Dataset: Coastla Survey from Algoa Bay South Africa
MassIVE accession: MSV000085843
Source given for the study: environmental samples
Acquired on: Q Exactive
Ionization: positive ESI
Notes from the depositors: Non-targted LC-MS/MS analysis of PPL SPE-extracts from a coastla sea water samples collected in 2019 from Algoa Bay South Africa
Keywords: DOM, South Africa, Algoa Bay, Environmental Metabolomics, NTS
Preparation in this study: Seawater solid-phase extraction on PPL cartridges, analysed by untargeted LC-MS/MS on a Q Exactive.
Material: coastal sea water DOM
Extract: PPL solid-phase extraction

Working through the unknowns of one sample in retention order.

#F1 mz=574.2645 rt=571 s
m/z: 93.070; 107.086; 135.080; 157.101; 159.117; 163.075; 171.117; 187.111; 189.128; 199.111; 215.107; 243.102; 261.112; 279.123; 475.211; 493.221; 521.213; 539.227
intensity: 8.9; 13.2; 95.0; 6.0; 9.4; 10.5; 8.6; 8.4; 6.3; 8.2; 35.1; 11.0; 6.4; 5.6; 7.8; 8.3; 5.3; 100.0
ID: Likely formula C30H36O10 ([M+NH4]+, ion C30H40NO10+).
Peak assignments: 539.227 C30H35O9+ (H2O + NH3 lost) | 475.211 C29H31O6+ (CH9NO4 lost) | 279.123 C15H19O5+ | 261.112 C15H17O4+ | 243.102 C15H15O3+ | 215.107 C14H15O2+ | 199.111 C14H15O+ | 189.128 C13H17O+ | 187.111 C13H15O+ | 171.117 C13H15+ | 163.075 C10H11O2+ | 159.117 C12H15+ | 157.101 C12H13+ | 107.086 C8H11+ | 93.070 C7H9+

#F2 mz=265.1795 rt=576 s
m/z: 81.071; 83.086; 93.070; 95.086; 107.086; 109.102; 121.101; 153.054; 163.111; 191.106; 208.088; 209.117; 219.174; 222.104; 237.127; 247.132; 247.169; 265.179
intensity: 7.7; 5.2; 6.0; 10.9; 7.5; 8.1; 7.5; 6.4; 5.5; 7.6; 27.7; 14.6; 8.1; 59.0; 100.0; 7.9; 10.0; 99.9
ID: Composition C16H25O3+; not identified further. Some main peaks are unassigned, so the spectrum may be mixed.

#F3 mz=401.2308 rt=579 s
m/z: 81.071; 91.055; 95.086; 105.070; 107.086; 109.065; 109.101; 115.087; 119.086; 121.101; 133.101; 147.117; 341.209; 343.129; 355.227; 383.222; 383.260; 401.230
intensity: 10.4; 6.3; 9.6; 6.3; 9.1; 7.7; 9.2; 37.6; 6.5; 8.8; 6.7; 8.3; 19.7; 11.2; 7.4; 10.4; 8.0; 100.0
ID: Precursor loses H2O to 383.222, CH2O2 to 355.227. By mass alone: 147.117 C11H15+, 121.101 C9H13+, 119.086 C9H11+, 115.087 C5H11N2O+, 109.101 C8H13+, 109.065 C7H9O+, 107.086 C8H11+, 105.070 C8H9+, 95.086 C7H11+, 91.055 C7H7+. Formula: undetermined. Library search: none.

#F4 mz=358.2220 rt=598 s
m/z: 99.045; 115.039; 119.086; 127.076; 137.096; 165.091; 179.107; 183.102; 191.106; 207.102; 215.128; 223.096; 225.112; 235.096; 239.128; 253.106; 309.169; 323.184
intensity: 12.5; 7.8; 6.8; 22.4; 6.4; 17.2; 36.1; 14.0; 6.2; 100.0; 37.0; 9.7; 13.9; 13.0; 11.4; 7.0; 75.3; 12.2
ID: Likely formula C18H28O6 ([M+NH4]+, ion C18H32NO6+).
Peak assignments: 309.169 C17H25O5+ (CH7NO lost) | 239.128 C13H19O4+ (C5H13NO2 lost) | 225.112 C12H17O4+ (C6H15NO2 lost) | 215.128 C11H19O4+ (C7H13NO2 lost) | 191.106 C12H15O2+ (C6H17NO4 lost) | 183.102 C10H15O3+ (C8H17NO3 lost) | 179.107 C11H15O2+ (C7H17NO4 lost) | 165.091 C10H13O2+ (C8H19NO4 lost) | 137.096 C9H13O+ | 127.076 C7H11O2+ | 119.086 C9H11+ | 115.039 C5H7O3+ | 99.045 C5H7O2+

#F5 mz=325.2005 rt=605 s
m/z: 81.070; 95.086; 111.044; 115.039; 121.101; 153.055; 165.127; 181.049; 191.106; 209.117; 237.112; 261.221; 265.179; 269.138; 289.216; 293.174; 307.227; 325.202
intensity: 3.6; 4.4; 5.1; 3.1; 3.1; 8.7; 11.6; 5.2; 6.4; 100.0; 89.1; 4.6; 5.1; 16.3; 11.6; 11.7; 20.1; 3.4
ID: Ion formula probably C18H29O5+.
Peak assignments: 325.202 precursor | 293.174 C17H25O4+ (CH4O lost) | 269.138 C14H21O5+ (C4H8 lost) | 265.179 C16H25O3+ (C2H4O2 lost) | 237.112 C13H17O4+ (C5H12O lost) | 209.117 C12H17O3+ (C6H12O2 lost) | 191.106 C12H15O2+ (C6H14O3 lost) | 181.049 C9H9O4+ (C9H20O lost) | 165.127 C11H17O+ (C7H12O4 lost) | 153.055 C8H9O3+ (C10H20O2 lost) | 111.044 C6H7O2+ | 95.086 C7H11+

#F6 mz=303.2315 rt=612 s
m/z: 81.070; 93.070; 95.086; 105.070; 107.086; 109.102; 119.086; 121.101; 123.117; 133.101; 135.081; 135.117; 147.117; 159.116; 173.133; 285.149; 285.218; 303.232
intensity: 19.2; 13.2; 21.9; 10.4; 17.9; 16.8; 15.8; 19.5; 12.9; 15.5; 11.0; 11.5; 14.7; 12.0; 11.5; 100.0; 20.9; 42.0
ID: Composition C20H31O2+; not identified further.
Peak assignments: 303.232 precursor | 173.133 C13H17+ (C7H14O2 lost) | 159.116 C12H15+ (C8H16O2 lost) | 147.117 C11H15+ (C9H16O2 lost) | 135.117 C10H15+ (C10H16O2 lost) | 123.117 C9H15+ (C11H16O2 lost) | 121.101 C9H13+ (C11H18O2 lost) | 119.086 C9H11+ (C11H20O2 lost) | 109.102 C8H13+ (C12H18O2 lost) | 107.086 C8H11+ (C12H20O2 lost) | 105.070 C8H9+ (C12H22O2 lost) | 95.086 C7H11+ | 93.070 C7H9+ | 81.070 C6H9+

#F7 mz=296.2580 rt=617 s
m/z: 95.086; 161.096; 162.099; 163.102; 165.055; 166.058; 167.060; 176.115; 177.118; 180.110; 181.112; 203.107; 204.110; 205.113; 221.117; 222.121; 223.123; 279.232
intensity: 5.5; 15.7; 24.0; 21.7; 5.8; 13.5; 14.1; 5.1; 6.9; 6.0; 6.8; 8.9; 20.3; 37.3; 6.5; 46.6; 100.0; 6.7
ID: Composition C18H34NO2+; not identified further. A better scan would help confirm this. Some main peaks are unassigned, so the spectrum may be mixed.

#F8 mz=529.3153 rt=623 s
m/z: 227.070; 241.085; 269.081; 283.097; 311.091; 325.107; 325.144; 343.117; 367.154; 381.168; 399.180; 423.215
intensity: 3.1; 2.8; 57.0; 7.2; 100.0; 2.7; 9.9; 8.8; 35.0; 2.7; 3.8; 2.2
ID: Ion formula probably C31H45O7+. Some main peaks are unassigned, so the spectrum may be mixed.

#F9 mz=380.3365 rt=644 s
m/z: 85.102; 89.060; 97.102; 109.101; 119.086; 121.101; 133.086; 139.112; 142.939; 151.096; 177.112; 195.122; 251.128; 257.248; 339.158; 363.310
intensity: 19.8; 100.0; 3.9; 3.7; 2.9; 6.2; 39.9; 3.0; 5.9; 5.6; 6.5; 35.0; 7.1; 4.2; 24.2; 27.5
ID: Likely 3,6,9,12-Tetraoxatetracosan-1-ol, CCCCCCCCCCCCOCCOCCOCCOCCO or a close isomer (C20H42O5, [M+NH4]+). Class: Organooxygen compounds.
Peak assignments: 363.310 C20H43O5+ (NH3 lost) | 195.122 C8H19O5+ (C12H27N lost) | 151.096 C6H15O4+ | 121.101 C9H13+ | 85.102 C6H13+
Possible structures for C20H42O5 [M+NH4]+ (probability): 3,6,9,12-Tetraoxatetracosan-1-ol, CCCCCCCCCCCCOCCOCCOCCOCCO 0.81 | 2-[2-[2-[2-(3-methylundecoxy)ethoxy]ethoxy]ethoxy]ethanol, CCCCCCCCC(C)CCOCCOCCOCCOCCO 0.06 | other 0.13

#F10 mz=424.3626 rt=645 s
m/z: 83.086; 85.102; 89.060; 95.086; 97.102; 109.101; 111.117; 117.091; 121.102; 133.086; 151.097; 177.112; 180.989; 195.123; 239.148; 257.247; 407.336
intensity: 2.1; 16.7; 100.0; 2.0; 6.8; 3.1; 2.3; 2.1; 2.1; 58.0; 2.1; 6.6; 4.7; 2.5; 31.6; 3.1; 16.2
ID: Likely Laureth-5, CCCCCCCCCCCCOCCOCCOCCOCCOCCO or a close isomer (C22H46O6, [M+NH4]+). Class: Organooxygen compounds.
Peak assignments: 239.148 C10H23O6+ (C12H27N lost) | 97.102 C7H13+ | 85.102 C6H13+
Possible structures for C22H46O6 [M+NH4]+ (probability): Laureth-5, CCCCCCCCCCCCOCCOCCOCCOCCOCCO 0.81 | other 0.19

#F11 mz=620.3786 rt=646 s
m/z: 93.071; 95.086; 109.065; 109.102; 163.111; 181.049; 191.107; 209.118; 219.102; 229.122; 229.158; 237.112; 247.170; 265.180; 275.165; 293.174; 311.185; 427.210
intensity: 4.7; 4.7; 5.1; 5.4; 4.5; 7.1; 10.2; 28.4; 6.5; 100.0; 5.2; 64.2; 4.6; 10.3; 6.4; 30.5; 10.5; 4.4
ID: Ion formula probably C34H54NO9+.
Peak assignments: 311.185 C17H27O5+ | 275.165 C17H23O3+ | 265.180 C16H25O3+ | 247.170 C16H23O2+ | 237.112 C13H17O4+ | 229.158 C16H21O+ | 229.122 C15H17O2+ | 219.102 C13H15O3+ | 209.118 C12H17O3+ | 191.107 C12H15O2+ | 181.049 C9H9O4+ | 163.111 C11H15O+ | 109.102 C8H13+ | 109.065 C7H9O+ | 95.086 C7H11+ | 93.071 C7H9+

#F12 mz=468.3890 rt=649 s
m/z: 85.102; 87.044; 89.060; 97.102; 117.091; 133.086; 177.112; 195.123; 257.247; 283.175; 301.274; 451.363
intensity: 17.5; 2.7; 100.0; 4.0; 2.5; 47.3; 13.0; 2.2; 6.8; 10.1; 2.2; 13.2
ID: Likely formula C24H50O7 ([M+NH4]+, ion C24H54NO7+). Class: Organooxygen compounds.
Peak assignments: 451.363 C24H51O7+ (NH3 lost) | 283.175 C12H27O7+ (C12H27N lost) | 257.247 C16H33O2+ | 97.102 C7H13+ | 85.102 C6H13+
Possible structures for C24H50O7 [M+NH4]+ (probability): Hexaethylene glycol monododecyl ether, CCCCCCCCCCCCOCCOCCOCCOCCOCCOCCO 0.38 | CCCCCCCCCCC(C)OCCOCCOCCOCCOCCOCCO (in silico) 0.05 | other 0.57

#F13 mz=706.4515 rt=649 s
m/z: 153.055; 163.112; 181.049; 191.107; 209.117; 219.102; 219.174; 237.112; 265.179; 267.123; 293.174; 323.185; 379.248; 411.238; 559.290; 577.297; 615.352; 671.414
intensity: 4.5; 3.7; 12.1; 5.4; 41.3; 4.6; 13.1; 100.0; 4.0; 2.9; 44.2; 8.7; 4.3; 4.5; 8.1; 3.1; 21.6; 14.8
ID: Ion formula probably C39H64NO10+.
Peak assignments: 411.238 C22H35O7+ | 379.248 C22H35O5+ | 323.185 C18H27O5+ | 293.174 C17H25O4+ | 237.112 C13H17O4+ | 219.174 C15H23O+ | 219.102 C13H15O3+ | 209.117 C12H17O3+ | 191.107 C12H15O2+ | 181.049 C9H9O4+ | 153.055 C8H9O3+

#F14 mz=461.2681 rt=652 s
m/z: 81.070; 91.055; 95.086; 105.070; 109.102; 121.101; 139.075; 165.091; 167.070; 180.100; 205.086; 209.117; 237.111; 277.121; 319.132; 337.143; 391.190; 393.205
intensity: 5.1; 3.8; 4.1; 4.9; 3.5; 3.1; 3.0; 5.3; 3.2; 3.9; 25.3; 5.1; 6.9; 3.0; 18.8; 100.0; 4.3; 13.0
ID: Likely formula C30H36O4 ([M+H]+, ion C30H37O4+).
Peak assignments: 337.143 C21H21O4+ (C9H16 lost) | 209.117 C12H17O3+ | 205.086 C12H13O3+ | 165.091 C10H13O2+ | 105.070 C8H9+ | 95.086 C7H11+ | 81.070 C6H9+

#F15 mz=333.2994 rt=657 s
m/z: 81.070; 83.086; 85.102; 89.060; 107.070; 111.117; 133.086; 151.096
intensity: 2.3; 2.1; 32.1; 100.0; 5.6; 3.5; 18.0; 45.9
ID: [M+H]+ of C19H40O4; a weak lead is 2-[2-(2-tridecoxyethoxy)ethoxy]ethanol, CCCCCCCCCCCCCOCCOCCOCCO or something close to it. Class: Organooxygen compounds.
Peak assignments: 151.096 C6H15O4+ (C13H26 lost) | 107.070 C4H11O3+ | 85.102 C6H13+
Possible structures for C19H40O4 [M+H]+ (probability): 2-[2-(2-tridecoxyethoxy)ethoxy]ethanol, CCCCCCCCCCCCCOCCOCCOCCO 0.62 | 2-[2-[2-(11-methyldodecoxy)ethoxy]ethoxy]ethanol, CC(C)CCCCCCCCCCOCCOCCOCCO 0.04 | other 0.34

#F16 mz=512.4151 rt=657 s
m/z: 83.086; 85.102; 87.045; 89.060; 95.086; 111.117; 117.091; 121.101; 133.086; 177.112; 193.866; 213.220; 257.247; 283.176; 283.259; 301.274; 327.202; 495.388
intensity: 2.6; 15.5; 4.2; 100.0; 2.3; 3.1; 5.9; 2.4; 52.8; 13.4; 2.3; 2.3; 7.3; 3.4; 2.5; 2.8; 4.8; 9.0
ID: Likely Dodecylheptaglycol, CCCCCCCCCCCCOCCOCCOCCOCCOCCOCCOCCO or a close isomer (C26H54O8, [M+NH4]+). Class: Organooxygen compounds.
Peak assignments: 327.202 C14H31O8+ (C12H27N lost) | 177.112 C8H17O4+ | 117.091 C6H13O2+ | 89.060 C4H9O2+ | 87.045 C4H7O2+ | 85.102 C6H13+
Possible structures for C26H54O8 [M+NH4]+ (probability): Dodecylheptaglycol, CCCCCCCCCCCCOCCOCCOCCOCCOCCOCCOCCO 0.70 | other 0.30

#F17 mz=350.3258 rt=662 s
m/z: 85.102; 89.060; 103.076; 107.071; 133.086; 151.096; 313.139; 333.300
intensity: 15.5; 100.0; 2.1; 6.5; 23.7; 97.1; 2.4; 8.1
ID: [M+NH4]+ of C19H40O4; a weak lead is 2-[2-(2-tridecoxyethoxy)ethoxy]ethanol, CCCCCCCCCCCCCOCCOCCOCCO or something close to it. Class: Organooxygen compounds.
Peak assignments: 333.300 C19H41O4+ (NH3 lost) | 151.096 C6H15O4+ (C13H29N lost) | 107.071 C4H11O3+ | 85.102 C6H13+
Possible structures for C19H40O4 [M+NH4]+ (probability): 2-[2-(2-tridecoxyethoxy)ethoxy]ethanol, CCCCCCCCCCCCCOCCOCCOCCO 0.56 | 2-[2-[2-(11-methyldodecoxy)ethoxy]ethoxy]ethanol, CC(C)CCCCCCCCCCOCCOCCOCCO 0.07 | other 0.37

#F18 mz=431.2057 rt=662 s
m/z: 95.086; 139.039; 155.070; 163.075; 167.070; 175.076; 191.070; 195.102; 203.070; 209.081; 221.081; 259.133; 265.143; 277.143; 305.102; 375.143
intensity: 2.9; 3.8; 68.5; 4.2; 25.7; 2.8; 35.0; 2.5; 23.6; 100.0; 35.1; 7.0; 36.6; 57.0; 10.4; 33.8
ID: [M+H]+ of C24H30O7, probably CCc1oc(=O)c(Cc2c(O)c(CC=C(C)C)c(O)c(C(=O)C(C)C)c2O)c(O)c1C. Class: Organooxygen compounds.
Peak assignments: 375.143 C20H23O7+ (C4H8 lost) | 305.102 C16H17O6+ (C8H14O lost) | 277.143 C16H21O4+ (piece *Cc1c(O)c(CC=C(C)C)c(O)c(C(=O)C(C)C)c1O) | 265.143 C15H21O4+ (piece *c1c(O)c(CC=C(C)C)c(O)c(C(=O)C(C)C)c1O) | 259.133 C16H19O3+ (C8H12O4 lost) | 221.081 C12H13O4+ | 209.081 C11H13O4+ | 203.070 C12H11O3+ | 191.070 C11H11O3+ | 167.070 C9H11O3+ (piece *Cc1c(O)c(C)c(CC)oc1=O) | 163.075 C10H11O2+ | 155.070 C8H11O3+ (piece *c1c(O)c(C)c(CC)oc1=O)
Possible structures for C24H30O7 [M+H]+ (probability): CCc1oc(=O)c(Cc2c(O)c(CC=C(C)C)c(O)c(C(=O)C(C)C)c2O)c(O)c1C 0.74 | other 0.26

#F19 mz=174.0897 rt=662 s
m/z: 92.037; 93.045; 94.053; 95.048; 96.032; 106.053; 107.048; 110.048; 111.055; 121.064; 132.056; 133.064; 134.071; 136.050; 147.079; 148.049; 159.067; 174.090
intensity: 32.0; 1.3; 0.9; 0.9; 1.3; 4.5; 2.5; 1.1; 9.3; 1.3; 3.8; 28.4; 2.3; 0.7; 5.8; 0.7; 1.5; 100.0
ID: Precursor loses HCN to 147.079. By mass alone: 134.071 C7H8N3+, 132.056 C7H6N3+. Formula: undetermined. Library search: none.

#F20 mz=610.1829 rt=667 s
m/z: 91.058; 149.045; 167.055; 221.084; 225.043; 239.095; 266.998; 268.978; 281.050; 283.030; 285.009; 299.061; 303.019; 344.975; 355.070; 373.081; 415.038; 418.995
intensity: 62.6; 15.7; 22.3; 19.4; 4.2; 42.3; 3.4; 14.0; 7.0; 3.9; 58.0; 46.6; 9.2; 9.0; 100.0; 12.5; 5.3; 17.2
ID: Likely siloxane background ion.

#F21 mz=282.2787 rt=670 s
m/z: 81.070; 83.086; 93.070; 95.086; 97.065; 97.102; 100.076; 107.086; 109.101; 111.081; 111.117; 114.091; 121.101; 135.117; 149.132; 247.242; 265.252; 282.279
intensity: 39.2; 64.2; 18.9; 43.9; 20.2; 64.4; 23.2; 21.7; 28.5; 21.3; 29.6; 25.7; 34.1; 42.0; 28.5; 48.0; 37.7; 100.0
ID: Tentatively the lipid FA 18:1 amide (C18H35NO, [M+H]+).
Peak assignments: 282.279 precursor | 265.252 C18H33O+ (NH3 lost) | 247.242 C18H31+ (H2O + NH3 lost) | 149.132 C11H17+ (C7H19NO lost) | 135.117 C10H15+ (C8H21NO lost) | 121.101 C9H13+ (C9H23NO lost) | 114.091 C6H12NO+ (C12H24 lost) | 111.117 C8H15+ (C10H21NO lost) | 111.081 C7H11O+ (C11H25N lost) | 109.101 C8H13+ (C10H23NO lost) | 107.086 C8H11+ (C10H25NO lost) | 100.076 C5H10NO+ (C13H26 lost) | 97.102 C7H13+ (C11H23NO lost) | 97.065 C6H9O+ (C12H27N lost) | 95.086 C7H11+ (C11H25NO lost) | 93.070 C7H9+ (C11H27NO lost) | 83.086 C6H11+ (C12H25NO lost) | 81.070 C6H9+

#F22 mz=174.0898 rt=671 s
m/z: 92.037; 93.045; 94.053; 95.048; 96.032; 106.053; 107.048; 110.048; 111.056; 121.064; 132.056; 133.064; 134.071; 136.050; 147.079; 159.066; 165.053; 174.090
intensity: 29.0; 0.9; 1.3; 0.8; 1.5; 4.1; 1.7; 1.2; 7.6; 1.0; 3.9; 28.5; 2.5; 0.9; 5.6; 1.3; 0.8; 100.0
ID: Precursor loses HCN to 147.079. By mass alone: 134.071 C7H8N3+, 132.056 C7H6N3+. Formula: undetermined. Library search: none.

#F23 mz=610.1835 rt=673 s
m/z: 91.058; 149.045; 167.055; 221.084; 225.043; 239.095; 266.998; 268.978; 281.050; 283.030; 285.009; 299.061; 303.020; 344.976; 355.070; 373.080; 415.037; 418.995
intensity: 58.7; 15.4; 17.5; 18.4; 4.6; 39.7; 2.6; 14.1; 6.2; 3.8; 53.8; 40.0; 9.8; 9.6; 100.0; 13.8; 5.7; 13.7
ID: Likely siloxane background ion.

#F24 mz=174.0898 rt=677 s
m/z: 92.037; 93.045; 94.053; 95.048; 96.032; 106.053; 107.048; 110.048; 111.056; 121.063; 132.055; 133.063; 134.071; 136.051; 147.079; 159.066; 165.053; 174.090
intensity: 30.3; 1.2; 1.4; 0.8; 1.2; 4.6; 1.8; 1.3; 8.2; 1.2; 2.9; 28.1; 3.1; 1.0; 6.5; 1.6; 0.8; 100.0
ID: Precursor loses HCN to 147.079. By mass alone: 159.066 C8H7N4+, 134.071 C7H8N3+, 132.055 C7H6N3+. Formula: undetermined. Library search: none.

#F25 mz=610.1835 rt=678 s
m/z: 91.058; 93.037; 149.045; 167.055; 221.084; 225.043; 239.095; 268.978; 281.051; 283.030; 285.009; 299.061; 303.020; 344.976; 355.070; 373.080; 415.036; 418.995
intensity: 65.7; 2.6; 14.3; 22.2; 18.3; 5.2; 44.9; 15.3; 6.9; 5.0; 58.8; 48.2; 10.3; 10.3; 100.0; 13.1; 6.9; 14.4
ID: Likely siloxane background ion.
